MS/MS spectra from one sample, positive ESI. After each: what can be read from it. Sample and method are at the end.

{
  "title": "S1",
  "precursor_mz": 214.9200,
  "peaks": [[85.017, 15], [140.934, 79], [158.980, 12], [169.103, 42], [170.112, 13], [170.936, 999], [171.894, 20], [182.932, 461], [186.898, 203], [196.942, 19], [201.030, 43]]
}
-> Likely inorganic or metal-containing ion. (p = 0.80). Elutes at 1.6 min.

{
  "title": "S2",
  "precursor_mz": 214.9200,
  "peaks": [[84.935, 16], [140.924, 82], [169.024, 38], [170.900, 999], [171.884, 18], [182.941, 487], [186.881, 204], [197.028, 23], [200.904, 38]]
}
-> Likely inorganic or metal-containing ion. (p = 0.80). Elutes at 1.6 min.

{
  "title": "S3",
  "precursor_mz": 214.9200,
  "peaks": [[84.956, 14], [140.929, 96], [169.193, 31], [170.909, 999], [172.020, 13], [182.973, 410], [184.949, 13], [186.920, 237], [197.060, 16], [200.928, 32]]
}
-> Likely inorganic or metal-containing ion. This scan alone may not settle the call. (p = 0.78). Elutes at 1.6 min.

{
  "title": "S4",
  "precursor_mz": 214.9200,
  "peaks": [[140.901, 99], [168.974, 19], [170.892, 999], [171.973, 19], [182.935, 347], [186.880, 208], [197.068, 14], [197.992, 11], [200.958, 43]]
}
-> Likely inorganic or metal-containing ion. This scan alone may not settle the call. (p = 0.78). Elutes at 1.6 min.

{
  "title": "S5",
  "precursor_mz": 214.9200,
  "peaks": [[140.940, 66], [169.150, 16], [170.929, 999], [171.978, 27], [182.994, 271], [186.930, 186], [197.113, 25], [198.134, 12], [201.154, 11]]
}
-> Likely inorganic or metal-containing ion. (p = 0.80). Elutes at 1.6 min.

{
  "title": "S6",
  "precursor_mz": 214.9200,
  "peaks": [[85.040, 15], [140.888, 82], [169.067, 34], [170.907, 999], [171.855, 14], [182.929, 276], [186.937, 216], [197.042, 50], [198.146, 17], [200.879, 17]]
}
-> Likely inorganic or metal-containing ion. This scan alone may not settle the call. (p = 0.78). Elutes at 1.6 min.

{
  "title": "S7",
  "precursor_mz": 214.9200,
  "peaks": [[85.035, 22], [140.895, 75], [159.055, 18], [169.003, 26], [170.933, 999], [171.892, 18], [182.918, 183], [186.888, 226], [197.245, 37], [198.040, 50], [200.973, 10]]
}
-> Likely inorganic or metal-containing ion. (p = 0.80). Elutes at 1.7 min.

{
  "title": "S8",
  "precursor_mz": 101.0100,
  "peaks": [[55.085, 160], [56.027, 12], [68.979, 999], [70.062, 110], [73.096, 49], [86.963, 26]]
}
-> Likely inorganic or metal-containing ion. This scan alone may not settle the call. (p = 0.78). Elutes at 1.7 min.

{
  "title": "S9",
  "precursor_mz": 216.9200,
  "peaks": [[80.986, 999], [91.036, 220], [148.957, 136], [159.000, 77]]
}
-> Likely inorganic or metal-containing ion. (p = 0.80). Elutes at 1.8 min.

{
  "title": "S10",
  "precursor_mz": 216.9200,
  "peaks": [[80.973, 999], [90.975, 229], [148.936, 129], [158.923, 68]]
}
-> Likely inorganic or metal-containing ion. (p = 0.65). Elutes at 1.8 min.

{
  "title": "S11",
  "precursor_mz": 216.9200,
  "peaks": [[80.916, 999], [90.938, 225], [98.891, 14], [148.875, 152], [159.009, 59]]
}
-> Likely inorganic or metal-containing ion. (p = 0.65). Elutes at 1.8 min.

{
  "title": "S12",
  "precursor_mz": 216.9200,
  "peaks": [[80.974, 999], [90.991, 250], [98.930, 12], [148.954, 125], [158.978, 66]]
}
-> Likely inorganic or metal-containing ion. (p = 0.80). Elutes at 1.8 min.

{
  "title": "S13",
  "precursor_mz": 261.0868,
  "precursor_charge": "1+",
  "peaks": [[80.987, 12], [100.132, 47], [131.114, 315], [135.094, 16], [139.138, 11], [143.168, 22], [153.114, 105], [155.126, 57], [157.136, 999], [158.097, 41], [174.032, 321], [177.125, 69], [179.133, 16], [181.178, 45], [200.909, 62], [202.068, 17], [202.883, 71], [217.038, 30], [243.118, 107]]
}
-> Composition C8H18N2NaO4S+; not identified further. This scan alone may not settle the call. Much of the strong signal is not assigned to this ion. Elutes at 1.8 min.

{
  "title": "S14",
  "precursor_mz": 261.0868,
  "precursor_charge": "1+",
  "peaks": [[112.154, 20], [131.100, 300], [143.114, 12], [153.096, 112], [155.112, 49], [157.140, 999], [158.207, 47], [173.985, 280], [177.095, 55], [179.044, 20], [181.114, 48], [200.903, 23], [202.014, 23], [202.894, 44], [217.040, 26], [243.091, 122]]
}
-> Composition C8H18N2NaO4S+; not identified further. This scan alone may not settle the call. Much of the strong signal is not assigned to this ion. Elutes at 1.8 min.

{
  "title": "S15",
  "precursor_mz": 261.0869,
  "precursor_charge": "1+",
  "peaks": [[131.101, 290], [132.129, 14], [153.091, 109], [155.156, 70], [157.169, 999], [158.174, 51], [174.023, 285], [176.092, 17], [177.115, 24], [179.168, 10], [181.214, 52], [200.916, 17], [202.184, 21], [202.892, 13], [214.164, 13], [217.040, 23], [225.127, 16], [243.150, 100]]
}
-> Composition C8H18N2NaO4S+; not identified further. This scan alone may not settle the call. Much of the strong signal is not assigned to this ion. Elutes at 1.8 min.

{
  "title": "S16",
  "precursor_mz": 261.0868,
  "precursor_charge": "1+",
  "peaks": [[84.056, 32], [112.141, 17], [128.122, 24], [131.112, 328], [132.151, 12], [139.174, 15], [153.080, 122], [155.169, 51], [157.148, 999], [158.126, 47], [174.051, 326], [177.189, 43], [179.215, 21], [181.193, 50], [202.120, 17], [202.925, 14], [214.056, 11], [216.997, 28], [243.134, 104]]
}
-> Composition C8H18N2NaO4S+; not identified further. This scan alone may not settle the call. Much of the strong signal is not assigned to this ion. Elutes at 1.8 min.

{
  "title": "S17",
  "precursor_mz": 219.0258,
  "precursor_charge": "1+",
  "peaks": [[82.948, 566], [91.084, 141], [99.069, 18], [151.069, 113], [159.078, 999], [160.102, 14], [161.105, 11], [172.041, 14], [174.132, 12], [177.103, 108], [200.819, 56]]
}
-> Likely inorganic or metal-containing ion. This scan alone may not settle the call. (p = 0.76). Elutes at 1.8 min.

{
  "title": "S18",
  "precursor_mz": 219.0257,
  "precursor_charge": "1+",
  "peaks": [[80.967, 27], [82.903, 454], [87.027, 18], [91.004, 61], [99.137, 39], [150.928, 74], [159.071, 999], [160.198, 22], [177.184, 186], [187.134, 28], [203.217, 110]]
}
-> Likely inorganic or metal-containing ion. This scan alone may not settle the call. (p = 0.77). Elutes at 1.9 min.

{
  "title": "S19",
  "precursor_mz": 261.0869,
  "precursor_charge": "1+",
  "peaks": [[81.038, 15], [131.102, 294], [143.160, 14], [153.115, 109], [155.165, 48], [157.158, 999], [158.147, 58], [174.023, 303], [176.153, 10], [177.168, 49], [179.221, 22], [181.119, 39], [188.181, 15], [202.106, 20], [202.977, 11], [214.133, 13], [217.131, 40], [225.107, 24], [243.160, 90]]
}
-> Composition C8H18N2NaO4S+; not identified further. This scan alone may not settle the call. Much of the strong signal is not assigned to this ion. Elutes at 1.9 min.

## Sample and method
Sample origin: Homo sapiens
Acquired on: LTQ Orbitrap Velos (Thermo Scientific)
Study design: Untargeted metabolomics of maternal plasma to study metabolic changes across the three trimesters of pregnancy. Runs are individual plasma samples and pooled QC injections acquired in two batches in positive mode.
Material: maternal plasma
Dataset: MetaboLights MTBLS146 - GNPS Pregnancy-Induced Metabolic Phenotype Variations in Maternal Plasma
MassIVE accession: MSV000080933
